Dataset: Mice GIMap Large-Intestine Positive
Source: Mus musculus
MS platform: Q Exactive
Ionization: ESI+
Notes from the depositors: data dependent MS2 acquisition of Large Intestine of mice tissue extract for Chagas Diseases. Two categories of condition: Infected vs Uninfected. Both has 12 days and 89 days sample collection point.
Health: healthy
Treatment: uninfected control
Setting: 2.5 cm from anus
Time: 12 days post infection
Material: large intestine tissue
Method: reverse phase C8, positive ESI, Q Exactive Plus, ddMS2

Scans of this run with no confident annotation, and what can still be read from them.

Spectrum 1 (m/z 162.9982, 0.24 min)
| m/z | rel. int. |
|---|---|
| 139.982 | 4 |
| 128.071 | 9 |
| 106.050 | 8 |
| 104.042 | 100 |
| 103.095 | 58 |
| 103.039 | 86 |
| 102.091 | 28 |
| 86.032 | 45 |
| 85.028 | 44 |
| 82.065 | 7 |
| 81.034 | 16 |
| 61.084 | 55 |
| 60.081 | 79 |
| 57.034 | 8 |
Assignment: Likely inorganic or metal-containing ion. A better scan would help confirm this. Confidence 0.78.

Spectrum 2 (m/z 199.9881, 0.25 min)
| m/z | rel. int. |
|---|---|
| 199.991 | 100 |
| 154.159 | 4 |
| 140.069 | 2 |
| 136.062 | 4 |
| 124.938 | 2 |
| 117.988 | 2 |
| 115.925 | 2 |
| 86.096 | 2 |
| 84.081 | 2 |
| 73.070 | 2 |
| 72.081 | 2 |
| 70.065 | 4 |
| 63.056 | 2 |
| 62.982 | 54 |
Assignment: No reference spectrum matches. No confident formula.

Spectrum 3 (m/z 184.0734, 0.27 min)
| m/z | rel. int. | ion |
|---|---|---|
| 184.074 | 100 | precursor |
| 166.048 | 19 |  |
| 125.021 | 73 |  |
| 125.000 | 61 | C2H6O4P+ |
| 104.107 | 4 | C5H14NO+ |
| 98.984 | 11 | H4O4P+ |
| 86.097 | 74 | C5H12N+ |
| 71.073 | 6 |  |
| 60.081 | 14 | C3H10N+ |
Assignment: Composition C5H15NO4P+; not identified further. Confidence 0.96.
Chance of each structure for C5H14NO4P [M]+: Phosphocholine, C[N+](C)(C)CCOP(=O)([O-])O (0.48) | not listed (0.52)

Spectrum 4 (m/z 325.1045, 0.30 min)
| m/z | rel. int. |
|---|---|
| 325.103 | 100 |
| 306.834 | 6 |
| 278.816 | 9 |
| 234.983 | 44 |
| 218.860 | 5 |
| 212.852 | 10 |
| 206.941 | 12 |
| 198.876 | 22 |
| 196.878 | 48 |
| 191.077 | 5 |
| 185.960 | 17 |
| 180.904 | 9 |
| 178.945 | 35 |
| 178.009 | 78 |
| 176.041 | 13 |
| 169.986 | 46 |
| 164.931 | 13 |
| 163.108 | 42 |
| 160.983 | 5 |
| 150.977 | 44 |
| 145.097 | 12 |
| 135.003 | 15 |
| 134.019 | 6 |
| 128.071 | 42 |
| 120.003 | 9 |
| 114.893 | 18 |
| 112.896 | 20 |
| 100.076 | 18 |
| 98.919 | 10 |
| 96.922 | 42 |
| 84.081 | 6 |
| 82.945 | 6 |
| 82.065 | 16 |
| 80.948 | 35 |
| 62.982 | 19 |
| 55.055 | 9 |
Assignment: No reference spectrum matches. No confident formula. Fragments with one fitting formula: 145.097 C6H13N2O2+, 128.071 C6H10NO2+, 100.076 C5H10NO+, 84.081 C5H10N+, 82.065 C5H8N+, 55.055 C4H7+.

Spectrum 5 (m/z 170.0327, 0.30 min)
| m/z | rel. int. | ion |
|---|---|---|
| 170.032 | 50 | precursor |
| 152.032 | 25 |  |
| 152.022 | 100 | C4H7KN3O+ |
| 147.025 | 5 |  |
| 129.015 | 3 |  |
| 124.087 | 13 |  |
| 119.030 | 7 |  |
| 109.076 | 3 |  |
| 93.057 | 4 |  |
| 92.050 | 4 |  |
| 71.913 | 4 |  |
Assignment: [M+K]+ of C4H9N3O2, probably Creatine, CN(CC(=O)O)C(=N)N. Another ion of the same compound would help confirm this. Confidence 0.80.

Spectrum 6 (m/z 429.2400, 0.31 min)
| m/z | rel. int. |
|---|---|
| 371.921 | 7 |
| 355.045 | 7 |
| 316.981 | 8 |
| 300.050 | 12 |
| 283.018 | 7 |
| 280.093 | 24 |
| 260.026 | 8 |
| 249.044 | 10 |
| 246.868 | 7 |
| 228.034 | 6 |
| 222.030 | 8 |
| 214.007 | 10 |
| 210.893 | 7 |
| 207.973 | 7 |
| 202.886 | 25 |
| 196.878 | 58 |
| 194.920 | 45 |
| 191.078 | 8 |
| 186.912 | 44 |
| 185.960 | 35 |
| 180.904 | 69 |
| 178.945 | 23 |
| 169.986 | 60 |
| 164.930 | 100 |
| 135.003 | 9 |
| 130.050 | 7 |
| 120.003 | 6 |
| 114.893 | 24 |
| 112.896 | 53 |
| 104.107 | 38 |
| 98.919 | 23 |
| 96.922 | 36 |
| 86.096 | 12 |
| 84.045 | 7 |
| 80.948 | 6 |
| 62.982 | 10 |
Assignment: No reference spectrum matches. No confident formula. Fragments with one fitting formula: 130.050 C5H8NO3+, 104.107 C5H14NO+, 86.096 C5H12N+, 84.045 C4H6NO+. Possible markers: 104.107 (choline).

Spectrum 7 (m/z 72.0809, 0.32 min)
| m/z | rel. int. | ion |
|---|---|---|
| 72.081 | 80 | precursor |
| 57.058 | 28 |  |
| 56.050 | 5 | C3H6N+ |
| 55.055 | 100 | C4H7+ |
| 53.039 | 5 |  |
Assignment: Composition C4H10N+; not identified further. Possibly formed in the source. Confidence 1.00.

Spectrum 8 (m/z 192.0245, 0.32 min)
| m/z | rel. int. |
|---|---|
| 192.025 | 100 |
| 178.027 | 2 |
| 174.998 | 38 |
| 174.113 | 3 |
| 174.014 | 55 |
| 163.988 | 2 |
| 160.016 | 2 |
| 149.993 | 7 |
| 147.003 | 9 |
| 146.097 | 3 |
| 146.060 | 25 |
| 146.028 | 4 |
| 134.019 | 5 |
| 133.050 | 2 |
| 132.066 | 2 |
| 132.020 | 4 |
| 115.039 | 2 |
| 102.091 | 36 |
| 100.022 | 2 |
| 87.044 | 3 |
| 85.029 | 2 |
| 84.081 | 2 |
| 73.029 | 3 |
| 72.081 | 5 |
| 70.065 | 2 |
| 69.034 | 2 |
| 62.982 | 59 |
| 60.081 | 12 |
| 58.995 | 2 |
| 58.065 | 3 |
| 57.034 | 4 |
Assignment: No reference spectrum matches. No confident formula. Mass differences fit NH3 to 174.998, H2O to 174.014, CH3NO to 147.003, C5H7NO3 to 62.982.

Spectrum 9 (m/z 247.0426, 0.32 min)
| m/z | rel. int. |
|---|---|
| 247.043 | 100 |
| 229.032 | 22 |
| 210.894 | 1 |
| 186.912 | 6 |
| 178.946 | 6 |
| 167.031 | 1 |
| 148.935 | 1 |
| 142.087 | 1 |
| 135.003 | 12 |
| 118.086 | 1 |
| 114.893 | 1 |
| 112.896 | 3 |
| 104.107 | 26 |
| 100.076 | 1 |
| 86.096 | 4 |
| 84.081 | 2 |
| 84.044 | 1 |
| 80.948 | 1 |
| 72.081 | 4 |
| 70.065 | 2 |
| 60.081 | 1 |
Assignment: Best ion formula, uncertain: C8H8N4NaO4+. Another ion of the same compound would help confirm this.

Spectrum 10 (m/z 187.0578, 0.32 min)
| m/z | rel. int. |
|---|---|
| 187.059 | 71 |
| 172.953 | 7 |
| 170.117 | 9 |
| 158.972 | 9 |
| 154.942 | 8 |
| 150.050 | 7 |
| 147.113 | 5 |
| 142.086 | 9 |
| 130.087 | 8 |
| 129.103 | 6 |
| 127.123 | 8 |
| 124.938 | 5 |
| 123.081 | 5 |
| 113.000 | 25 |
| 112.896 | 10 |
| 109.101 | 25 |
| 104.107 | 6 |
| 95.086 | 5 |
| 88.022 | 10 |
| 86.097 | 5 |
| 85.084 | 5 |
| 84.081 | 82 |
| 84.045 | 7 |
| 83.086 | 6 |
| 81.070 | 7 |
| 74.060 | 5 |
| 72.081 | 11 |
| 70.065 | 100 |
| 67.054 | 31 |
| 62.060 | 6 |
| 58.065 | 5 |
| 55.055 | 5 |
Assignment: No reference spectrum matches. No confident formula. Fragments with one fitting formula: 84.045 C4H6NO+, 55.055 C4H7+.

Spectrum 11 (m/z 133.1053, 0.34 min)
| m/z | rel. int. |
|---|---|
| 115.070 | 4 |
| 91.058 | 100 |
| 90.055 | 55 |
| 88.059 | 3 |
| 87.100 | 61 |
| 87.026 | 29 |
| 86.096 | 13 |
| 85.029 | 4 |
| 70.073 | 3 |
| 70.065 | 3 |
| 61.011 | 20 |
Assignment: Composition C6H14NO2+; not identified further. The selected precursor is its M+1 isotope peak.

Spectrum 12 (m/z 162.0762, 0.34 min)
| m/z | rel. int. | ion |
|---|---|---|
| 162.077 | 7 | precursor |
| 145.050 | 6 | C6H9O4+ |
| 134.036 | 5 |  |
| 130.050 | 19 | C5H8NO3+ |
| 116.071 | 39 | C5H10NO2+ |
| 103.039 | 100 | C4H7O3+ |
| 102.091 | 35 |  |
| 85.028 | 38 | C4H5O2+ |
| 84.044 | 87 | C4H6NO+ |
| 60.081 | 75 | C3H10N+ |
| 57.034 | 4 | C3H5O+ |
| 56.050 | 13 | C3H6N+ |
Assignment: Tentatively Glutamic acid gamma methyl ester, COC(=O)CCC(N)C(=O)O (C6H11NO4, [M+H]+). Confidence 0.68.
Chance of each structure for C6H11NO4 [M+H]+: Glutamic acid gamma methyl ester, COC(=O)CCC(N)C(=O)O (0.68) | methyl glutamate, COC(=O)C(N)CCC(=O)O (0.03) | not listed (0.29)

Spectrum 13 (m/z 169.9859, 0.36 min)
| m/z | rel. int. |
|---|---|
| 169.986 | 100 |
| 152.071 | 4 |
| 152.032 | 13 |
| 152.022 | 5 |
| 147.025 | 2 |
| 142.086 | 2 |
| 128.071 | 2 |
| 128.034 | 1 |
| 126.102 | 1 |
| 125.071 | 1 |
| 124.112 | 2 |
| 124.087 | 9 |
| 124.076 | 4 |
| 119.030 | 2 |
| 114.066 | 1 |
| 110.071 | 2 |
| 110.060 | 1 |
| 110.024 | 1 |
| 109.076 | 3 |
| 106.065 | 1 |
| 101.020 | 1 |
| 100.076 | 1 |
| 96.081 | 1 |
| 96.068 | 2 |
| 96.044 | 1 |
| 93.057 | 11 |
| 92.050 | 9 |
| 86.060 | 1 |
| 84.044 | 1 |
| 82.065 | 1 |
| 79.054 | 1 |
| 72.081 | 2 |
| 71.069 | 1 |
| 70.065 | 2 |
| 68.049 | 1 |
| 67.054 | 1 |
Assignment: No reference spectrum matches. No confident formula.

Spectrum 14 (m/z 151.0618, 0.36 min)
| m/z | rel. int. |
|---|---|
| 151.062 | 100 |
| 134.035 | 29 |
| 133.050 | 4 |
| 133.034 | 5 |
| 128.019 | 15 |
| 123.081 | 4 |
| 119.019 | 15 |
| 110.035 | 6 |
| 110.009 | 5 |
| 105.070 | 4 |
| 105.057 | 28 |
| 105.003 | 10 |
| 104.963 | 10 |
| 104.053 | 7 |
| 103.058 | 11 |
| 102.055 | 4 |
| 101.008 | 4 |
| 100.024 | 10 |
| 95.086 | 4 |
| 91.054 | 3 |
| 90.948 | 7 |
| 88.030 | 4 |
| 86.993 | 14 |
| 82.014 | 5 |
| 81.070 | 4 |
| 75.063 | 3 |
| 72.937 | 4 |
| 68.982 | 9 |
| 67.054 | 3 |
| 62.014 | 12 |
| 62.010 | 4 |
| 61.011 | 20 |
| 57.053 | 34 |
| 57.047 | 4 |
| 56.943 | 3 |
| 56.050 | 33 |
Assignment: Composition C5H12NO2S+; not identified further. The selected precursor is its M+1 isotope peak.

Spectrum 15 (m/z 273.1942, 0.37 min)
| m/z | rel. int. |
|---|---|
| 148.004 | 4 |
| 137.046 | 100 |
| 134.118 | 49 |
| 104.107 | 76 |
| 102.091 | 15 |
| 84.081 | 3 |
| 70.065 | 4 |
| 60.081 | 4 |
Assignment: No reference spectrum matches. No confident formula. Fragments with one fitting formula: 134.118 C6H16NO2+, 104.107 C5H14NO+, 102.091 C5H12NO+. Possible markers: 104.107 (choline).

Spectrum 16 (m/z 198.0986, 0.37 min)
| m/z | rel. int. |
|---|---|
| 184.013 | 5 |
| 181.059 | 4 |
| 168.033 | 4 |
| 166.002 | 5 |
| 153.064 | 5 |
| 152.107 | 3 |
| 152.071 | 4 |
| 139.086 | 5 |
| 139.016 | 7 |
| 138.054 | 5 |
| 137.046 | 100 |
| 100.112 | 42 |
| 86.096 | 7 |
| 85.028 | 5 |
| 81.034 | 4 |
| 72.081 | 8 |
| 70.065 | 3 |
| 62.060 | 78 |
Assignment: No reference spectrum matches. No confident formula. Fragments with one fitting formula: 137.046 C5H5N4O+, 86.096 C5H12N+, 72.081 C4H10N+, 62.060 C2H8NO+.
